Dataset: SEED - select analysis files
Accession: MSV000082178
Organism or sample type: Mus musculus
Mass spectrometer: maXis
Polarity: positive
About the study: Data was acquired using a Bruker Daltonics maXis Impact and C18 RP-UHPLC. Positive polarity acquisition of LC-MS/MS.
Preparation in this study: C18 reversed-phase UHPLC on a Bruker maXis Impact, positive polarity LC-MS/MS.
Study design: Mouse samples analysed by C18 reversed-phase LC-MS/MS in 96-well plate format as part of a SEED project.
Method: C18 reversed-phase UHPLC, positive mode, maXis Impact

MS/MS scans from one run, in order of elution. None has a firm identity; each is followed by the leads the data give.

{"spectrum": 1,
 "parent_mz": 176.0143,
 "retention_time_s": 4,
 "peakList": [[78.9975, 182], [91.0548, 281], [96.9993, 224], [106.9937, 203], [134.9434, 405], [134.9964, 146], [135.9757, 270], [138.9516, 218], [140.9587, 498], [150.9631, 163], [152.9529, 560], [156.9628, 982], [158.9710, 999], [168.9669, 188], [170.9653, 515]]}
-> Reads as inorganic or metal-containing ion.

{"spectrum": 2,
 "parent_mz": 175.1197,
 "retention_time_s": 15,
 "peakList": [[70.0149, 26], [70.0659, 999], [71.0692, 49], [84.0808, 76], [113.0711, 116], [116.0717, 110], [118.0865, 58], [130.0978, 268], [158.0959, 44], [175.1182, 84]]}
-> [M+H]+ of C6H14N4O2, probably Arginine, NC(N)=NCCCC(N)C(=O)O. Class: Carboxylic acids and derivatives.
Annotated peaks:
  70.0659: C4H8N+ loss of C2H7N3O2
  84.0808: C5H10N+ loss of CH5N3O2
  113.0711: C5H9N2O+ loss of CH6N2O
  116.0717: C5H10NO2+ loss of CH5N3
  118.0865: C5H12NO2+ loss of CH3N3
  130.0978: C5H12N3O+ loss of CH3NO
  175.1182: C6H15N4O2+ (precursor)
Chance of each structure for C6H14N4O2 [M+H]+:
  Arginine, NC(N)=NCCCC(N)C(=O)O (0.84)
  none of these (0.16)

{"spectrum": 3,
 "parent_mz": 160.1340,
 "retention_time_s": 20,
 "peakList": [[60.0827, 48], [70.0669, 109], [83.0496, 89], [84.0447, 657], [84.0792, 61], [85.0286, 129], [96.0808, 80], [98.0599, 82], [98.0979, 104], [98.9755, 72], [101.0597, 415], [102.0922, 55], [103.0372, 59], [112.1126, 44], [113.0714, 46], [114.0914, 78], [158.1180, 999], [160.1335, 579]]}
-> Ion formula C8H18NO2+; adduct and structure open.

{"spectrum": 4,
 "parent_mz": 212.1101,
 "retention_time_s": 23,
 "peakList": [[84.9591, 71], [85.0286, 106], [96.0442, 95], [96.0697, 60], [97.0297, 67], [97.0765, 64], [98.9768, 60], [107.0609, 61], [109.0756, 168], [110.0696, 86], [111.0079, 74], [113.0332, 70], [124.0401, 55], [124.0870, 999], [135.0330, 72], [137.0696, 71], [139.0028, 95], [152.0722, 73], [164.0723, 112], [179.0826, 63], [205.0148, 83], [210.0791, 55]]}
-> Formula: undetermined. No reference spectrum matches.

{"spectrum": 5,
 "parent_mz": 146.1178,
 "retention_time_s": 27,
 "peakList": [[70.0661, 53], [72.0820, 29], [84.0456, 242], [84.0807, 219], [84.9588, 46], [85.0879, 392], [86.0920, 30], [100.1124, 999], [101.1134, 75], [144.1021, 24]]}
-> Ion formula C7H16NO2+; adduct and structure open. This scan alone may not settle the call.
Annotated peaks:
  70.0661: C4H8N+ loss of C3H8O2
  84.0456: C4H6NO+ loss of C3H10O
  84.0807: C5H10N+ loss of C2H6O2
  100.1124: C6H14N+ loss of CH2O2

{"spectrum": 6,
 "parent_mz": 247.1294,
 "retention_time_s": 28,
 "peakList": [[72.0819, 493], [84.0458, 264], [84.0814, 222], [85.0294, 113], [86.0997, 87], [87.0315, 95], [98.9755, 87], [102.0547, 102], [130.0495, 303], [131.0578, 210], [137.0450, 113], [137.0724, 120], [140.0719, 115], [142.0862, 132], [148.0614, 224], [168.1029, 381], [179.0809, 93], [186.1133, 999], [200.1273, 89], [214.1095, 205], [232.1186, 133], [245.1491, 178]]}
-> Likely formula C10H18N2O5 ([M+H]+, ion C10H19N2O5+). Class: Carboxylic acids and derivatives.
Annotated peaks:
  72.0819: C4H10N+ loss of C6H9NO5
  84.0814: C5H10N+ loss of C5H9NO5
  85.0294: C4H5O2+ loss of C6H14N2O3
  102.0547: C4H8NO2+ loss of C6H11NO3
  130.0495: C5H8NO3+ loss of C5H11NO2
  137.0450: C4H9O5+ loss of C6H10N2
  140.0719: C7H10NO2+ loss of C3H9NO3
  142.0862: C7H12NO2+ loss of C3H7NO3
  148.0614: C5H10NO4+ loss of C5H9NO
  168.1029: C9H14NO2+ loss of CH5NO3
  186.1133: C9H16NO3+ loss of CH3NO2

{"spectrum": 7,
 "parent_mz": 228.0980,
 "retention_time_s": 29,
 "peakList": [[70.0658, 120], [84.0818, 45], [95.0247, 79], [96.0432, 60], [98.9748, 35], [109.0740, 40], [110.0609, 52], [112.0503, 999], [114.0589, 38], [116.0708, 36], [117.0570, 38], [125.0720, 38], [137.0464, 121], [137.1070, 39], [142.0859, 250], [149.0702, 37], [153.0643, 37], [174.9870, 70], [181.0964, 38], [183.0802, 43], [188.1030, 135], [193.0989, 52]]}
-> Likely formula C9H13N3O4 ([M+H]+, ion C9H14N3O4+).
Annotated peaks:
  70.0658: C4H8N+ loss of C5H6N2O4
  84.0818: C5H10N+ loss of C4H4N2O4
  95.0247: C4H3N2O+ loss of C5H11NO3
  110.0609: C6H8NO+ loss of C3H6N2O3
  112.0503: C4H6N3O+ loss of C5H8O3
  142.0859: C7H12NO2+ loss of C2H2N2O2
Chance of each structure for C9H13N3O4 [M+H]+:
  Deoxycytidine, N=c1ccn(C2CC(O)C(CO)O2)c(O)n1 (0.19)
  none of these (0.81)

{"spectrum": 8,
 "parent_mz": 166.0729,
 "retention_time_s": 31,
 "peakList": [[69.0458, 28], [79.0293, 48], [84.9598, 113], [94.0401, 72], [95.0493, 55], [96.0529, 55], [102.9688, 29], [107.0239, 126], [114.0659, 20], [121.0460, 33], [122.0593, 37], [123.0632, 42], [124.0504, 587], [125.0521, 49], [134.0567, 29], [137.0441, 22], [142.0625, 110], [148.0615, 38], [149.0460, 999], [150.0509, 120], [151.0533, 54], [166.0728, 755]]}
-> Tentatively 7-MeG, Cn1cnc2nc(N)nc(O)c21 (C6H7N5O, [M+H]+). Class: Imidazopyrimidines.
Annotated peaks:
  79.0293: C4H3N2+ loss of C2H5N3O
  94.0401: C4H4N3+ loss of C2H4N2O
  107.0239: C5H3N2O+ loss of CH5N3
  124.0504: C5H6N3O+ loss of CH2N2
  149.0460: C6H5N4O+ loss of NH3
  166.0728: C6H8N5O+ (precursor)
Chance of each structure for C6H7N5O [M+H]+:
  7-MeG, Cn1cnc2nc(N)nc(O)c21 (0.65)
  9-Methylguanine, Cn1cnc2c(O)nc(N)nc21 (0.06)
  none of these (0.29)
